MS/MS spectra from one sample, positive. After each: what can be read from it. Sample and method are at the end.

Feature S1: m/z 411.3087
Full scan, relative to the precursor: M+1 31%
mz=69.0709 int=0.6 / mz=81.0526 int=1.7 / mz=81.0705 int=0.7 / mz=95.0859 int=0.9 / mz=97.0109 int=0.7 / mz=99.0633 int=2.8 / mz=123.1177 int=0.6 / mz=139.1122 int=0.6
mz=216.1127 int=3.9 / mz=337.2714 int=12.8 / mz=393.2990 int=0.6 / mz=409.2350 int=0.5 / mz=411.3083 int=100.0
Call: Small ions: 95.0859 C7H11+, 81.0705 C6H9+. RT 245 s.

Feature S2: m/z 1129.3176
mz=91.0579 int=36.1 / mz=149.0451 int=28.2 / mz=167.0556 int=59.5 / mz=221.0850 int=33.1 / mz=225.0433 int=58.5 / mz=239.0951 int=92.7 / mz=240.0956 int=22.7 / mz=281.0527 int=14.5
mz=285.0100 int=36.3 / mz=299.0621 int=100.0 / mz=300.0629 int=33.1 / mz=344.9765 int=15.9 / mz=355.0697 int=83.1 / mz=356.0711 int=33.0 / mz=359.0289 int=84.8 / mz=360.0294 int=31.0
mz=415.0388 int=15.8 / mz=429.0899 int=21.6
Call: Small ions: 149.0451 C5H9O5+. RT 274 s.

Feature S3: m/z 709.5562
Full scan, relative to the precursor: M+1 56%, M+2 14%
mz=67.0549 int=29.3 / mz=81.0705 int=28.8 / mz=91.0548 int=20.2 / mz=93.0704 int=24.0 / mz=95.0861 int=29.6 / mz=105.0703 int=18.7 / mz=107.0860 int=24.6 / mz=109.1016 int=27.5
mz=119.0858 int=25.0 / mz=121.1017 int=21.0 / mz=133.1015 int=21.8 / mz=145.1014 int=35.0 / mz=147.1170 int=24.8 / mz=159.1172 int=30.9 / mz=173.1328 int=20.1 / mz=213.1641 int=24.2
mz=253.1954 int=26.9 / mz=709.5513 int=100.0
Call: Candidate ion formulas, none certain: C49H73O3+ (100% of fragment height). Top candidate: [M+H]+ of C49H72O3. If C49H73O3+: peaks explained: 253.1954 C19H25+, 213.1641 C16H21+, 173.1328 C13H17+, 159.1172 C12H15+, 147.1170 C11H15+, 145.1014 C11H13+, 133.1015 C10H13+, 121.1017 C9H13+, 119.0858 C9H11+, 109.1016 C8H13+, 107.0860 C8H11+, 105.0703 C8H9+, 95.0861 C7H11+, 93.0704 C7H9+, 91.0548 C7H7+, 81.0705 C6H9+, 67.0549 C5H7+. RT 295 s.

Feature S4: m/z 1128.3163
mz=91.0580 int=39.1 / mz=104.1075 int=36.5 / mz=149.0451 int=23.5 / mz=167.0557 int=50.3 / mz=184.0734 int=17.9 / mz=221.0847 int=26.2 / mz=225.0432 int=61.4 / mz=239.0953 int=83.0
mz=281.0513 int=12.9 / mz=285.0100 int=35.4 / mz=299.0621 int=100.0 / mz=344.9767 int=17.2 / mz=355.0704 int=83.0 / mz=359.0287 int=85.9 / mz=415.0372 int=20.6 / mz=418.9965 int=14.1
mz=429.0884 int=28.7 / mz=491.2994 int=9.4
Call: Small ions: 149.0451 C5H9O5+, 104.1075 C5H14NO+. Often a marker: 104.1075 (choline); isomers are possible. RT 198 s.

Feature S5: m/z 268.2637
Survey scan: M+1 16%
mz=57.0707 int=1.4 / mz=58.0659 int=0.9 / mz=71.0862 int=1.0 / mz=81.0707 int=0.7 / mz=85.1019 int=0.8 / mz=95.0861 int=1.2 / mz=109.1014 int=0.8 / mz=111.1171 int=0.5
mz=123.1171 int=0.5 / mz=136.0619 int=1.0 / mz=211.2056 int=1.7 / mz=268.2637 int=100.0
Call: The ion is C17H34NO+. (p = 1.00). RT 290 s.
Peak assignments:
- 268.2637 C17H34NO+ (precursor)
- 123.1171 C9H15+ (C8H19NO lost)
- 111.1171 C8H15+ (C9H19NO lost)
- 109.1014 C8H13+ (C9H21NO lost)
- 95.0861 C7H11+ (C10H23NO lost)
- 85.1019 C6H13+ (C11H21NO lost)
- 81.0707 C6H9+ (C11H25NO lost)
- 71.0862 C5H11+ (C12H23NO lost)
- 58.0659 C3H8N+
- 57.0707 C4H9+

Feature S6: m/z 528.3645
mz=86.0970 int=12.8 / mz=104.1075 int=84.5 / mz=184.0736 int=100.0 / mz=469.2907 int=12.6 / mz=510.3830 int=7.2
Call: Small ions: 104.1075 C5H14NO+, 86.0970 C5H12N+. Often a marker: 104.1075 (choline); isomers are possible. The spectrum may be mixed. RT 213 s.

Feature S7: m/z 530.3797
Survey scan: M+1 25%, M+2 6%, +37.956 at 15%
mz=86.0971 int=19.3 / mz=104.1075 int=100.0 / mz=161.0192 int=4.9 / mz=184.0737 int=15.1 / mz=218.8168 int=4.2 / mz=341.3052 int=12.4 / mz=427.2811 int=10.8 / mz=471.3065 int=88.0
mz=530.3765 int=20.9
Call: Neutral losses: C3H9N to 471.3065. Small ions: 104.1075 C5H14NO+, 86.0971 C5H12N+. Often a marker: 104.1075 (choline); isomers are possible. RT 276 s.

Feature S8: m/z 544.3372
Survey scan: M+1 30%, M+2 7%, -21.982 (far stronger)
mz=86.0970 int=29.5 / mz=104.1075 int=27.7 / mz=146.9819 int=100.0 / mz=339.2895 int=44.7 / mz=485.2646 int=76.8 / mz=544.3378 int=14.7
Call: Probably LPC 18:1, C26H52NO7P, as [M+Na]+. (p = 0.88). RT 199 s.
Peak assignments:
- 544.3378 C26H52NNaO7P+ (precursor)
- 485.2646 C23H43NaO7P+ (C3H9N lost)
- 339.2895 C19H40NaO3+
- 146.9819 C2H5NaO4P+
- 104.1075 C5H14NO+
- 86.0970 C5H12N+

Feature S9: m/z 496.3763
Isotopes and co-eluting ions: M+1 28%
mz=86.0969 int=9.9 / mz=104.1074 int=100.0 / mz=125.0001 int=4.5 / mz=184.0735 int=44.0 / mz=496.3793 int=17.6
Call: Tentatively the lipid LPC O-17:0 (C25H54NO6P, [M+H]+). (p = 0.57). RT 270 s.
Peak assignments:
- 496.3793 C25H55NO6P+ (precursor)
- 184.0735 C5H15NO4P+
- 125.0001 C2H6O4P+
- 104.1074 C5H14NO+
- 86.0969 C5H12N+

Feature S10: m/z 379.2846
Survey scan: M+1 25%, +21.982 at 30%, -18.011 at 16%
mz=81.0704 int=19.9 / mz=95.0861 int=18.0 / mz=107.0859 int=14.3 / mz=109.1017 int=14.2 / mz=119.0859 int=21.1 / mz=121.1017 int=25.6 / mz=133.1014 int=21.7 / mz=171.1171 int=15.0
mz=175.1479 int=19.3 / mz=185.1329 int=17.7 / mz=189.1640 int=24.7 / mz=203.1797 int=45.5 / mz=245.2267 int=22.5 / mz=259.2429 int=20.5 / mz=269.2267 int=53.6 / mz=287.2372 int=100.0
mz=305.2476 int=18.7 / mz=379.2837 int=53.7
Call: Likely formula C23H38O4 ([M+H]+, ion C23H39O4+). Class: Glycerolipids. (p = 0.99). RT 219 s.
Peak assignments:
- 379.2837 C23H39O4+ (precursor)
- 287.2372 C20H31O+ (C3H8O3 lost)
- 269.2267 C20H29+ (C3H10O4 lost)
- 259.2429 C19H31+ (C4H8O4 lost)
- 245.2267 C18H29+ (C5H10O4 lost)
- 203.1797 C15H23+ (C8H16O4 lost)
- 189.1640 C14H21+ (C9H18O4 lost)
- 185.1329 C14H17+ (C9H22O4 lost)
- 171.1171 C13H15+
- 133.1014 C10H13+
- 121.1017 C9H13+
- 119.0859 C9H11+
- 109.1017 C8H13+
- 107.0859 C8H11+
- 95.0861 C7H11+
- 81.0704 C6H9+

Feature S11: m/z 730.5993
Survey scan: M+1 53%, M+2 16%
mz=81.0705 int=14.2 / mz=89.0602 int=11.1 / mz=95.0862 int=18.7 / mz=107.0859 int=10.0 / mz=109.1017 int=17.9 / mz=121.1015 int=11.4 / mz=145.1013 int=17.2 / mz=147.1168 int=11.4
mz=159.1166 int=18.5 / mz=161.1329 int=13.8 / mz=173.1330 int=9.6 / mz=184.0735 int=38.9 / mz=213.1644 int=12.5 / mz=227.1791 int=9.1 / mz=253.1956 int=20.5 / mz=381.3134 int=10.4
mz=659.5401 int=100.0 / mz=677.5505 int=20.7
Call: Small ions: 173.1330 C13H17+, 161.1329 C12H17+, 145.1013 C11H13+, 121.1015 C9H13+, 109.1017 C8H13+, 107.0859 C8H11+, 95.0862 C7H11+, 89.0602 C4H9O2+, 81.0705 C6H9+. RT 286 s.

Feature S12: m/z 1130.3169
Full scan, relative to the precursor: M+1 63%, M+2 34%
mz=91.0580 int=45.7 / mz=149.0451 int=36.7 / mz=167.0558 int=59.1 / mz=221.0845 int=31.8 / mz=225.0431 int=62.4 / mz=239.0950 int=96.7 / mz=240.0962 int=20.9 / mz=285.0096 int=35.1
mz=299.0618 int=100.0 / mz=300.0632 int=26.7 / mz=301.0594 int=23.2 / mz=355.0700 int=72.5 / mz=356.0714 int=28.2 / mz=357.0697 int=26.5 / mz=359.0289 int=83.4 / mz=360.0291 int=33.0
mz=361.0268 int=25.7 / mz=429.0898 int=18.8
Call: Small ions: 149.0451 C5H9O5+. RT 228 s.

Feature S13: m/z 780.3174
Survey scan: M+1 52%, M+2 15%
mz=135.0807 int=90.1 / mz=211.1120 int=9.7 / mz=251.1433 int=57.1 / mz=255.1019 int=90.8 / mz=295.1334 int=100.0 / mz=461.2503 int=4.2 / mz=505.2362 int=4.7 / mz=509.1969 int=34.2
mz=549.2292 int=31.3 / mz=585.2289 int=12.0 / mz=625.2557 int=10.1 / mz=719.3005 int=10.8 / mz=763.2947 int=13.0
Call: Neutral losses: NH3 to 763.2947. Small ions: 135.0807 C9H11O+. RT 277 s.

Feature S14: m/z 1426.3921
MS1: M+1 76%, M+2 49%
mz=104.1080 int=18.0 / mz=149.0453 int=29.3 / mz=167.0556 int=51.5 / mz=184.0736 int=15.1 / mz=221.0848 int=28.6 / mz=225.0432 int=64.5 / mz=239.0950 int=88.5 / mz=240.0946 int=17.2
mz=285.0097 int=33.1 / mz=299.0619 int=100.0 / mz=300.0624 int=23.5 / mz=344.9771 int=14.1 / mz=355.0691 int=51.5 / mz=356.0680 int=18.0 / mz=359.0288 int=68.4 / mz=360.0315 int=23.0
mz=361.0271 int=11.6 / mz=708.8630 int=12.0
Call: Small ions: 149.0453 C5H9O5+, 104.1080 C5H14NO+. Often a marker: 104.1080 (choline); isomers are possible. RT 286 s.

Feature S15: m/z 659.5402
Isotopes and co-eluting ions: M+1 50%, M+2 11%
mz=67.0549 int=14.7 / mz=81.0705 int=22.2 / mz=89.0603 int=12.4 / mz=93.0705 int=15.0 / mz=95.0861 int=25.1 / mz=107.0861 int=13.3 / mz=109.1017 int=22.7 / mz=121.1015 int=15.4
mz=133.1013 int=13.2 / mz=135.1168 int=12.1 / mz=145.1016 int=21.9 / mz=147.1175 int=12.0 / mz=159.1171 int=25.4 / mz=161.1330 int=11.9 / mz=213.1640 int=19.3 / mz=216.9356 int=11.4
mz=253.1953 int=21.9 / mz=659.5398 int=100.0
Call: Candidate ion formulas, none certain: C45H71O3+ (91% of fragment height); C37H75N2O5S+ (91% of fragment height). If C45H71O3+: assigned ions: 253.1953 C19H25+, 213.1640 C16H21+, 161.1330 C12H17+, 159.1171 C12H15+, 147.1175 C11H15+, 145.1016 C11H13+, 135.1168 C10H15+, 133.1013 C10H13+, 121.1015 C9H13+, 109.1017 C8H13+, 107.0861 C8H11+, 95.0861 C7H11+, 93.0705 C7H9+, 81.0705 C6H9+, 67.0549 C5H7+. RT 290 s.

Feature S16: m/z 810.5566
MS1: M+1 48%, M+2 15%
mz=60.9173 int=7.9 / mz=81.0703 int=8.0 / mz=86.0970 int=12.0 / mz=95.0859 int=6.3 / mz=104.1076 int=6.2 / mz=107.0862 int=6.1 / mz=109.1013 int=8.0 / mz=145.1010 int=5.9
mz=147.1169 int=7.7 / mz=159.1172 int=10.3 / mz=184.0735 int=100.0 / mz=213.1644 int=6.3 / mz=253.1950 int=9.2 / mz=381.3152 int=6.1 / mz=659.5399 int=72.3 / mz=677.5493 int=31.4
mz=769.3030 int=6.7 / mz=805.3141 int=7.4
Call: Small ions: 159.1172 C12H15+, 147.1169 C11H15+, 109.1013 C8H13+, 107.0862 C8H11+, 104.1076 C5H14NO+, 95.0859 C7H11+, 86.0970 C5H12N+, 81.0703 C6H9+. RT 284 s.

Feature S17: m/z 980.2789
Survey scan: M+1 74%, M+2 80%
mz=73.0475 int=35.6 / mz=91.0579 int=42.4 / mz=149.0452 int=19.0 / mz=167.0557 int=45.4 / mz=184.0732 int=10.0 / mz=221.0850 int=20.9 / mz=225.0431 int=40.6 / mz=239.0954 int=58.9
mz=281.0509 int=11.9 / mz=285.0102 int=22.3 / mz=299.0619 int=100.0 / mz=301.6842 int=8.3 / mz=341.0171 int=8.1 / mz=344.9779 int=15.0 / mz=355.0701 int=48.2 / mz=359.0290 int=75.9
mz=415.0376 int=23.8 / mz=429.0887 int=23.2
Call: Small ions: 149.0452 C5H9O5+. RT 273 s.

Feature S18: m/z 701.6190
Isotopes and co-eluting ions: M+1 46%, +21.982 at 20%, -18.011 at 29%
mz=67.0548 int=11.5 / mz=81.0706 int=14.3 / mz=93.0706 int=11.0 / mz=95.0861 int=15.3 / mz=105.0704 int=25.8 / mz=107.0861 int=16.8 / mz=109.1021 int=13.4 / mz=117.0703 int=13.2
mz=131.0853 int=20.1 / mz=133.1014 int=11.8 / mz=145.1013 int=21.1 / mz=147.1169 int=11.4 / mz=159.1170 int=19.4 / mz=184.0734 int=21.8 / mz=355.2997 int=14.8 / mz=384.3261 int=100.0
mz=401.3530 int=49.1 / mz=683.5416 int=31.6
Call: Small ions: 159.1170 C12H15+, 147.1169 C11H15+, 145.1013 C11H13+, 133.1014 C10H13+, 117.0703 C9H9+, 109.1021 C8H13+, 107.0861 C8H11+, 105.0704 C8H9+, 95.0861 C7H11+, 93.0706 C7H9+, 81.0706 C6H9+, 67.0548 C5H7+. RT 269 s.

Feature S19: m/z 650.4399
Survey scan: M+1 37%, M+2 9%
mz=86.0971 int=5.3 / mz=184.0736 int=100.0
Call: Tentatively the lipid PC 25:1;O (C33H65NO9P, [M]+). (p = 0.70). RT 247 s.
Peak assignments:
- 184.0736 C5H15NO4P+
- 86.0971 C5H12N+

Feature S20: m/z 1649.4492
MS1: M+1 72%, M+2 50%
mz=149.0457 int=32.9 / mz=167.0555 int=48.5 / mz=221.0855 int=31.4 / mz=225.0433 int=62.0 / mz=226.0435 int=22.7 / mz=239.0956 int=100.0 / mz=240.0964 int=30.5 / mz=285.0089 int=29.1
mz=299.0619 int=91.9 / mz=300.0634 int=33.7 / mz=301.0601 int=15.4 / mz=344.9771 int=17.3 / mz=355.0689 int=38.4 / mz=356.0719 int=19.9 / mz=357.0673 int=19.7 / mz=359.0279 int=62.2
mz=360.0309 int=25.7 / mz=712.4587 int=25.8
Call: Reads as siloxane background ion. (p = 0.95). RT 254 s.

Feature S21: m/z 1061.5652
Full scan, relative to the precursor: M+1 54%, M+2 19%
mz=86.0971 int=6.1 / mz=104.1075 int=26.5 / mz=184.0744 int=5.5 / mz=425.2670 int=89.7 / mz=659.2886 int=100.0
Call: Small ions: 104.1075 C5H14NO+, 86.0971 C5H12N+. Often a marker: 104.1075 (choline); isomers are possible. RT 205 s.

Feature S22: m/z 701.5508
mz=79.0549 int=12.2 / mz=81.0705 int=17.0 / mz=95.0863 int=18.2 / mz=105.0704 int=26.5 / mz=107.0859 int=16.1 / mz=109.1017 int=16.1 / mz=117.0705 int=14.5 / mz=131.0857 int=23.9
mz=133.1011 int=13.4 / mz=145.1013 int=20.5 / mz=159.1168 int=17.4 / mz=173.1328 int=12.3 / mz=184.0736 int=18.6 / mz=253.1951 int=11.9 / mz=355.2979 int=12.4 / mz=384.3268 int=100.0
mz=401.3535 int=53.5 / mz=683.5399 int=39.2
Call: Small ions: 173.1328 C13H17+, 145.1013 C11H13+, 131.0857 C10H11+, 117.0705 C9H9+, 109.1017 C8H13+, 107.0859 C8H11+, 105.0704 C8H9+, 95.0863 C7H11+, 81.0705 C6H9+, 79.0549 C6H7+. The spectrum may be mixed. RT 271 s.

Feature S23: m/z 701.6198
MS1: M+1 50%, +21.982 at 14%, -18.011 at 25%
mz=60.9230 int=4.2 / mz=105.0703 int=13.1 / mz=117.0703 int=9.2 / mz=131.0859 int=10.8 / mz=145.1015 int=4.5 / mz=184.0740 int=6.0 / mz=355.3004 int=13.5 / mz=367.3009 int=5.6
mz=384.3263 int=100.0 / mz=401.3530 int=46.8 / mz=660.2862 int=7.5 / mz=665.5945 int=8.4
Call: Tentative composition C44H81N2O4+. Class: Fatty Acyls. (p = 0.67). RT 294 s.
Structure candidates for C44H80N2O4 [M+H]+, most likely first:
- CCCCCCC(O)CCCCCCCCCCC(=O)NCc1cccc(CNC(=O)CCCCCCCCCCC(O)CCCCCC)c1 0.43
- none of these 0.57
Peak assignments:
- 401.3530 C26H45N2O+
- 384.3263 C26H42NO+
- 367.3009 C26H39O+
- 355.3004 C25H39O+
- 145.1015 C11H13+
- 131.0859 C10H11+
- 117.0703 C9H9+
- 105.0703 C8H9+

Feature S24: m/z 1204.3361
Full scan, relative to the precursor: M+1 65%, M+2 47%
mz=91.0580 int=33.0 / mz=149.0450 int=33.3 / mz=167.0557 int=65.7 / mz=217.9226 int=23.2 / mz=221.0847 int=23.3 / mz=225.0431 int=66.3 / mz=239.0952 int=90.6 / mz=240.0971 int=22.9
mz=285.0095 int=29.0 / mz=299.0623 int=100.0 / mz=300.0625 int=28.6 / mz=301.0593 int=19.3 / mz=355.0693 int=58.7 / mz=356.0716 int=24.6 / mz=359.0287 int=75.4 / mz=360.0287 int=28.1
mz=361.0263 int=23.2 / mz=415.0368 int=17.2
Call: Small ions: 149.0450 C5H9O5+. RT 247 s.

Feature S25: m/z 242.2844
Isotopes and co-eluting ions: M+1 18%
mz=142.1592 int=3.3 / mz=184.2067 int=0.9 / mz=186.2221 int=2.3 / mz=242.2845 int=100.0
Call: [M]+ of C16H36N; best candidate, uncertain: Tetrabutylammonium, CCCC[N+](CCCC)(CCCC)CCCC. Class: Organonitrogen compounds. (p = 0.54). RT 288 s.
Structure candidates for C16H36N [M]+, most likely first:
- Tetrabutylammonium, CCCC[N+](CCCC)(CCCC)CCCC 0.54
- none of these 0.46
Peak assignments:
- 242.2845 C16H36N+ (precursor)
- 186.2221 C12H28N+ (C4H8 lost)
- 184.2067 C12H26N+ (C4H10 lost)
- 142.1592 C9H20N+ (C7H16 lost)

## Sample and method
Source: Danio rerio
Mass spectrometer: Thermo Q Exactive HF-X Orbitrap
Sample metadata: time: 4 weeks; method: reversed phase C18, positive/negative switching, lipidomics; material: muscle; genotype: wild type; chromatography: Reversed phase; ACQUITY UPLC BEH C18 (100 x 2.1mm,1.7um)
Dataset: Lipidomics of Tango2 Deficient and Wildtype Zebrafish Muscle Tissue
